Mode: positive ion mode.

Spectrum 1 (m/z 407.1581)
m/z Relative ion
91.8679 7
111.0703 6
142.0624 9 C8H9NNa+
188.0682 20 C9H11NNaO2+
212.1505 6
242.0786 10 C12H13NNaO3+
260.0899 90 C12H15NNaO4+
267.9918 6
407.1578 100 C21H24N2NaO5+ (precursor)
Identity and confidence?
Ion formula probably C21H24N2NaO5+. tR 239 s.

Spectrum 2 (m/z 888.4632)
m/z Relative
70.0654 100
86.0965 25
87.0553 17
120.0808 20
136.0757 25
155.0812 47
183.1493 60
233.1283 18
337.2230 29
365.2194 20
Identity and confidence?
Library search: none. No confident formula. Small ions: 155.0812 C7H11N2O2+, 136.0757 C8H10NO+, 120.0808 C8H10N+, 87.0553 C3H7N2O+, 86.0965 C5H12N+, 70.0654 C4H8N+. tR 219 s.

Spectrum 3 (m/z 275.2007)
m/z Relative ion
91.0543 16 C7H7+
105.0700 22 C8H9+
119.0855 19 C9H11+
133.1016 23 C10H13+
145.1011 16 C11H13+
147.1166 21 C11H15+
208.8830 55
226.8937 53
252.8732 39
275.2006 100 C18H27O2+ (precursor)
What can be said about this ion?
Composition C18H27O2+; not identified further. tR 251 s.

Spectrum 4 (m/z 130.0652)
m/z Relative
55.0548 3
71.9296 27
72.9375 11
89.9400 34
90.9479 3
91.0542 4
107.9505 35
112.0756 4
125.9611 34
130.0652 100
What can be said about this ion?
Ion formula probably C9H8N+. Some main peaks are unassigned, so the spectrum may be mixed. tR 246 s.

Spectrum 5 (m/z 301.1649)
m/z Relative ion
55.0548 17 C4H7+
69.0702 14 C5H9+
71.0495 65 C4H7O+
83.0857 100 C6H11+
111.0805 51 C7H11O+
129.0909 12 C7H13O2+
157.0860 22 C8H13O3+
175.0966 66 C8H15O4+
213.1120 14 C11H17O4+ loss of C4H8O2
301.1647 37 C15H25O6+ (precursor)
Best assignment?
Ion formula probably C15H25O6+. tR 250 s.

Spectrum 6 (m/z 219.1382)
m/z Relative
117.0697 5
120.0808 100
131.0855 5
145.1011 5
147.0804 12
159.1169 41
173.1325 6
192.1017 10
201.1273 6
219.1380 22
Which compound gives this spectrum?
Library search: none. No confident formula. Precursor loses C2H4O2 to 159.1169. Small ions: 173.1325 C13H17+, 159.1169 C12H15+, 145.1011 C11H13+, 131.0855 C10H11+, 117.0697 C9H9+. tR 226 s.

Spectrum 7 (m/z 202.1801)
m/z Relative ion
62.0605 17 C2H8NO+
102.0913 55 C5H12NO+
119.0855 4
129.0698 4
131.0856 7
133.1012 3
147.0804 4
159.1168 4
185.1326 13
202.1801 100 C11H24NO2+ (precursor)
What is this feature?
[M+H]+ of C11H23NO2; best candidate, uncertain: 4-Hydroxy-1-(2-hydroxyethyl)-2,2,6,6-tetramethylpiperidine, CC1(C)CC(O)CC(C)(C)N1CCO. This scan alone may not settle the call. tR 230 s.
Structure candidates for C11H23NO2 [M+H]+, most likely first: 4-Hydroxy-1-(2-hydroxyethyl)-2,2,6,6-tetramethylpiperidine, CC1(C)CC(O)CC(C)(C)N1CCO, p=0.52; other, p=0.48

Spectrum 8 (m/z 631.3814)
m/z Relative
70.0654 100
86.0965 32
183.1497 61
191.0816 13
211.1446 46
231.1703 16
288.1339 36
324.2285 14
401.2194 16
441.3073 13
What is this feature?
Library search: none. No confident formula. Small ions: 86.0965 C5H12N+, 70.0654 C4H8N+. tR 262 s.

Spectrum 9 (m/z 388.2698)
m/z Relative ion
76.0394 5 C2H6NO2+
93.0700 3
105.0699 100 C8H9+
106.0733 22
153.8527 3
212.0891 3
264.3066 3
277.2177 6
309.9090 3
What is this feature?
Ion formula probably C20H38NO6+. tR 241 s.

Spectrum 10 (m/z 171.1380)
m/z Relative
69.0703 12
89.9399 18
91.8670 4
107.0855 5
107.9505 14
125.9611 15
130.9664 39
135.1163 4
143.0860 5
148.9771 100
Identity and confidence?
Composition C10H19O2+; not identified further. Some main peaks are unassigned, so the spectrum may be mixed. tR 244 s.

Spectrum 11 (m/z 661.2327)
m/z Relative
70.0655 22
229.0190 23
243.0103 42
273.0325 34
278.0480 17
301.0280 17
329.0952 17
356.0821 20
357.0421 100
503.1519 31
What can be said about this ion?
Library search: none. No confident formula. Small ions: 70.0655 C4H8N+. tR 210 s.

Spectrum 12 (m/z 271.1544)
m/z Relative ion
57.0704 34 C4H9+
125.0960 29 C8H13O+
153.0910 56 C9H13O2+
167.1065 12 C10H15O2+
169.0860 100 C9H13O3+
179.0703 18
197.0809 92 C10H13O4+ loss of C4H10O
197.1539 10 C12H21O2+ loss of C2H2O3
225.1484 31 C13H21O3+ loss of CH2O2
271.1524 19 C14H23O5+ (precursor)
What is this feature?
Ion C14H23O5+, likely [M+H]+ of C14H22O5; structure open. tR 263 s.

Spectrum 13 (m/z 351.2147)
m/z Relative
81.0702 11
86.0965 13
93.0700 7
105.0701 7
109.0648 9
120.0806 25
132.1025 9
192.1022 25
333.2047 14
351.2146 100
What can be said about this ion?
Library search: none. No confident formula. Precursor loses H2O to 333.2047. Small ions: 120.0806 C8H10N+, 109.0648 C7H9O+, 105.0701 C8H9+, 93.0700 C7H9+, 86.0965 C5H12N+, 81.0702 C6H9+. tR 237 s.

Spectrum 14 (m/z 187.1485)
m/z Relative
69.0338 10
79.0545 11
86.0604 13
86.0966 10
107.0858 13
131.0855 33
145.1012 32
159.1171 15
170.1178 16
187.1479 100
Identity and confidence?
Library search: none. No confident formula. Precursor loses C2H4 to 159.1171, C3H6 to 145.1012, C4H8 to 131.0855. Small ions: 159.1171 C12H15+, 145.1012 C11H13+, 131.0855 C10H11+, 107.0858 C8H11+, 79.0545 C6H7+. tR 273 s.

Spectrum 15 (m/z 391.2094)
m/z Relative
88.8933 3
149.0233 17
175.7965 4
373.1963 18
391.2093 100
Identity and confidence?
Ion C20H32NaO6+, likely [M+Na]+ of C20H32O6; structure open. tR 267 s.

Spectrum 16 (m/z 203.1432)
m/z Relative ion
57.0341 12 C3H5O+
62.0605 27
102.0914 86
119.0857 17 C9H11+ loss of C5H8O
129.0698 13 C10H9+ loss of C4H10O
131.0856 54 C10H11+ loss of C4H8O
143.0858 16 C11H11+ loss of C3H8O
157.1012 14 C12H13+ loss of C2H6O
185.1325 55 C14H17+ loss of H2O
203.1432 100 C14H19O+ (precursor)
What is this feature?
Composition C14H19O+; not identified further. tR 234 s.

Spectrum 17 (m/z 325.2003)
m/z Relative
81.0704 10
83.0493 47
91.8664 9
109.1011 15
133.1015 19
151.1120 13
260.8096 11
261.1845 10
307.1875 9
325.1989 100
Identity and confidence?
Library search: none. Ranked ion formulas (unconfirmed): C18H29O5+ 0.84. Top candidate: [M+H]+ of C18H28O5. Assuming C18H29O5+: assigned ions: 261.1845 C17H25O2+, 151.1120 C10H15O+, 133.1015 C10H13+, 109.1011 C8H13+, 83.0493 C5H7O+, 81.0704 C6H9+. Precursor loses CH2O2 + H2O to 261.1845. tR 264 s.

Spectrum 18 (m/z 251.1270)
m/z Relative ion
71.0859 33 C5H11+
95.0855 8 C7H11+
99.0804 19 C6H11O+
107.0491 10 C7H7O+
135.0440 73 C8H7O2+
149.0599 24 C9H9O2+
205.1224 100 C13H17O2+ loss of CH2O2
207.1380 35 C13H19O2+ loss of CO2
209.1175 21 C12H17O3+ loss of C2H2O
251.1267 95 C14H19O4+ (precursor)
What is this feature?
Ion C14H19O4+, likely [M+H]+ of C14H18O4; structure open. tR 254 s.

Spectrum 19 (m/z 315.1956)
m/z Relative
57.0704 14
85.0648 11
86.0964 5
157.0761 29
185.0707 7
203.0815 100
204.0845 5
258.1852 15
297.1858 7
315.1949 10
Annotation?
Ion formula probably C20H27O3+. Some main peaks are unassigned, so the spectrum may be mixed. tR 240 s.

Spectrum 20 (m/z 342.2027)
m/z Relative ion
86.0966 100 C5H12N+
91.8667 4
98.0238 6 C4H4NO2+
132.1018 47 C6H14NO2+
148.0459 3
167.1855 5
183.1128 28 C9H15N2O2+
211.1074 4 C10H15N2O3+
289.0854 4
302.9750 4
What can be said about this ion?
Ion C16H28N3O5+, likely [M+H]+ of C16H27N3O5; structure open. Likely class: Carboxylic acids and derivatives. tR 207 s.
Structure candidates for C16H27N3O5 [M+H]+, most likely first: CC(C)CC(NC(=O)C(NC(=O)C1CCC(=O)N1)C(C)C)C(=O)O (in silico), p=0.09; CCC(C)C(NC(=O)C(NC(=O)C1CCC(=O)N1)C(C)C)C(=O)O (in silico), p=0.04; other, p=0.87

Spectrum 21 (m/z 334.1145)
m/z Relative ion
91.8679 16
100.0756 31 C5H10NO+
101.0419 71 C5H9S+
127.0578 17 C7H11S+
128.0706 22 C6H10NO2+
146.0809 56 C6H12NO3+
161.0454 94 C7H13S2+
171.0301 29 C8H11S2+
189.0402 100 C8H13OS2+
334.1129 16 C14H24NO4S2+ (precursor)
Which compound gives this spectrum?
Ion formula probably C14H24NO4S2+. tR 222 s.

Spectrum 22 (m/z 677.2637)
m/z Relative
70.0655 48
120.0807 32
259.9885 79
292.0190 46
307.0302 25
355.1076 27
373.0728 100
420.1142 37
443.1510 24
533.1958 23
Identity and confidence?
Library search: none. No confident formula. Small ions: 120.0807 C8H10N+, 70.0655 C4H8N+. tR 225 s.

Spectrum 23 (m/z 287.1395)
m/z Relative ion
57.0704 19 C4H9+
85.0649 20 C5H9O+
130.0651 32 C9H8N+
157.0759 67 C10H9N2+
158.0603 52 C10H8NO+
175.0748 21 C11H11O2+
175.0869 97 C10H11N2O+
203.0813 100 C11H11N2O2+ loss of C5H8O
269.1179 28
287.1391 31 C16H19N2O3+ (precursor)
Which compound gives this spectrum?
Ion formula probably C16H19N2O3+. tR 246 s.

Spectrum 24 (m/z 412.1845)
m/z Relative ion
56.0451 5
79.0837 6
174.8165 6
179.1806 5
226.1055 64 C9H17NNaO4+
227.0794 20 C11H12N2NaO2+
236.0536 6 C9H11NNaO5+
412.1841 100 C20H27N3NaO5+ (precursor)
Which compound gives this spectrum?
Ion formula probably C20H27N3NaO5+. tR 233 s.

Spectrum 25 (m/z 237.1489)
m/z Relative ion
81.0700 79 C6H9+
107.0856 59 C8H11+
109.0651 59 C7H9O+
121.0647 50 C8H9O+
125.0710 80
135.0807 50 C9H11O+
173.1324 59 C13H17+ loss of CH2O2 + H2O
208.1695 79
219.1380 75 C14H19O2+ loss of H2O
237.1484 100 C14H21O3+ (precursor)
What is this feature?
Ion C14H21O3+, likely [M+H]+ of C14H20O3; structure open. tR 251 s.

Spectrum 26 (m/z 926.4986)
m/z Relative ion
70.0655 100 C4H8N+
72.0811 15 C4H10N+
120.0810 25 C8H10N+
126.0551 11 C6H8NO2+
169.1341 22 C9H17N2O+
197.1281 19 C10H17N2O2+
209.0930 9 C10H13N2O3+
217.1337 23 C13H17N2O+
245.1292 15 C14H17N2O2+
342.1805 10 C19H24N3O3+
Identity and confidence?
Tentatively CCC(C)C(NC(=O)C(Cc1ccccc1)NC(=O)C1CCCN1C(=O)C1CCCN1C(=O)C(N)C(C)C)C(=O)NC(CCC(N)=O)C(=O)N1CCCC1C(=O)NC(CCC(=O)O)C(=O)O or a related isomer (C45H67N9O12, [M+H]+). tR 199 s.
Structure candidates for C45H67N9O12 [M+H]+, most likely first: CCC(C)C(NC(=O)C(Cc1ccccc1)NC(=O)C1CCCN1C(=O)C1CCCN1C(=O)C(N)C(C)C)C(=O)NC(CCC(N)=O)C(=O)N1CCCC1C(=O)NC(CCC(=O)O)C(=O)O, p=0.15; CC(C)CC(NC(=O)C(Cc1ccccc1)NC(=O)C1CCCN1C(=O)C1CCCN1C(=O)C(N)C(C)C)C(=O)NC(CCC(N)=O)C(=O)N1CCCC1C(=O)NC(CCC(=O)O)C(=O)O (in silico), p=0.04; other, p=0.81

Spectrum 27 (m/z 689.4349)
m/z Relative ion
70.0655 44 C4H8N+
110.0714 47 C5H8N3+
178.1339 13 C10H16N3+
183.1493 11 C10H19N2O+
211.1441 9 C11H19N2O2+
223.1555 38 C11H19N4O+
229.1550 100 C11H21N2O3+
251.1504 41 C12H19N4O2+
324.1746 7 C24H22N+
439.2926 9
Which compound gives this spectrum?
Tentatively CC(C)CC(NC(=O)C1CCCN1C(=O)C(CC(C)C)NC(=O)C1CCCN1C(=O)C(CC(C)C)NC(=O)C(N)Cc1cnc[nH]1)C(=O)O or a related isomer (C34H56N8O7, [M+H]+). tR 200 s.
Structure candidates for C34H56N8O7 [M+H]+, most likely first: CC(C)CC(NC(=O)C1CCCN1C(=O)C(CC(C)C)NC(=O)C1CCCN1C(=O)C(CC(C)C)NC(=O)C(N)Cc1cnc[nH]1)C(=O)O, p=0.31; CC(C)CC(N)C(=O)NC(Cc1cnc[nH]1)C(=O)NC(CC(C)C)C(=O)N1CCCC1C(=O)NC(CC(C)C)C(=O)N1CCCC1C(=O)O, p=0.04; other, p=0.65

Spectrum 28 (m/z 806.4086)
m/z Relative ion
70.0655 66 C4H8N+
120.0809 31 C8H10N+
141.1021 7 C7H13N2O+
169.0973 10 C8H13N2O2+
217.1339 22 C13H17N2O+
219.1493 12 C13H19N2O+
245.1127 100 C10H17N2O5+
246.1153 5
247.1443 10 C14H19N2O2+
489.2339 8 C24H33N4O7+
Best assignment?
Likely CC(NC(=O)C(NC(=O)C(N)Cc1ccccc1)C(C)C)C(=O)N1CCCC1C(=O)NC(Cc1ccccc1)C(=O)N1CCCC1C(=O)NC(CCC(=O)O)C(=O)O or a close isomer (C41H55N7O10, [M+H]+). Likely class: Carboxylic acids and derivatives. tR 201 s.
Structure candidates for C41H55N7O10 [M+H]+, most likely first: CC(NC(=O)C(NC(=O)C(N)Cc1ccccc1)C(C)C)C(=O)N1CCCC1C(=O)NC(Cc1ccccc1)C(=O)N1CCCC1C(=O)NC(CCC(=O)O)C(=O)O, p=0.74; other, p=0.26

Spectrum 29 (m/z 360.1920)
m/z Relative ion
70.0654 100 C4H8N+
91.8680 6
98.0600 6 C5H8NO+
120.0810 3
126.0551 10 C6H8NO2+
135.8219 2
217.1340 4 C13H17N2O+
263.1389 51 C14H19N2O3+ loss of C5H7NO
264.1448 4
360.1926 26 C19H26N3O4+ (precursor)
Best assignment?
Tentatively Pro-Pro-Phe, O=C(O)C(Cc1ccccc1)NC(=O)C1CCCN1C(=O)C1CCCN1 or a related isomer (C19H25N3O4, [M+H]+). Likely class: Polypeptides. tR 217 s.
Structure candidates for C19H25N3O4 [M+H]+, most likely first: Pro-Pro-Phe, O=C(O)C(Cc1ccccc1)NC(=O)C1CCCN1C(=O)C1CCCN1, p=0.42; other, p=0.58

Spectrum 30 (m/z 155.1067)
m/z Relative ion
55.0547 16 C4H7+
58.0657 17
67.0546 100 C5H7+ loss of C4H8O2
72.9375 16
81.0336 13 C5H5O+ loss of C4H10O
81.0702 22 C6H9+ loss of C3H6O2
95.0855 20 C7H11+ loss of C2H4O2
109.1012 38 C8H13+ loss of CH2O2
113.9638 27
131.9743 11
Annotation?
Ion C9H15O2+, likely [M+H]+ of C9H14O2; structure open. tR 265 s.

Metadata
Organism or sample type: Pseudomonas psychrophila
Mass spectrometer: Q Exactive
Preparation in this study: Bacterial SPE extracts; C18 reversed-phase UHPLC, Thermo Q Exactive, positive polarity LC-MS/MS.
Dose: 3 mM
Method: C18 RP, positive, Q Exactive
Treatment: 3 mM iron added
Study: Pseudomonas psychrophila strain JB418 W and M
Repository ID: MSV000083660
